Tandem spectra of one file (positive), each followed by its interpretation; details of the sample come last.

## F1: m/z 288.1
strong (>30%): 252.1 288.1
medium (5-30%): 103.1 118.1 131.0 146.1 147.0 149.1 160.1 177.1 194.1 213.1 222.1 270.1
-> Tentative composition C16H18NO4+. (p = 0.84). Retention 1.6 min.
Chance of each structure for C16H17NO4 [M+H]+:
  Hippagine, OC1C=C2C3CN(Cc4cc5c(cc43)OCO5)C2CC1O: 0.26
  Hamayne, OC1C=CC23c4cc5c(cc4CN(CC2O)C3C1)OCO5: 0.12
  OC1C=CC2(O)C3CN(Cc4cc5c(cc43)OCO5)C2C1: 0.07
  Lycorine, OC1C=C2CCN3Cc4cc5c(cc4C(C1O)C23)OCO5: 0.05
  Nangustine, OC1CC=C2C3CN(Cc4cc5c(cc43)OCO5)C2C1O: 0.05
  something else: 0.45

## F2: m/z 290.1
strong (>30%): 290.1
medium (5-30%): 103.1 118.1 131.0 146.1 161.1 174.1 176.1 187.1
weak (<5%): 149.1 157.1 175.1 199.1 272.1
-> Tentative composition C16H20NO4+. (p = 0.69). Retention 1.7 min.

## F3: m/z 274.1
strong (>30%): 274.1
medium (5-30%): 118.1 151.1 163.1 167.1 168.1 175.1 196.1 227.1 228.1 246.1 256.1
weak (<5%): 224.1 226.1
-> Tentative composition C16H20NO3+. (p = 0.58). Retention 1.7 min.
Chance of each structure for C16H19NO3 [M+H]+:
  Norpluviine, COc1cc2c(cc1O)CN1CCC3=CCC(O)C2C31: 0.10
  8-Demethylmaritidine, COc1cc2c(cc1O)CN1CCC23C=CC(O)CC13: 0.06
  something else: 0.84

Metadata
Acquired on: Maxis II HD Bruker q-TOF
Run type: standard
Title: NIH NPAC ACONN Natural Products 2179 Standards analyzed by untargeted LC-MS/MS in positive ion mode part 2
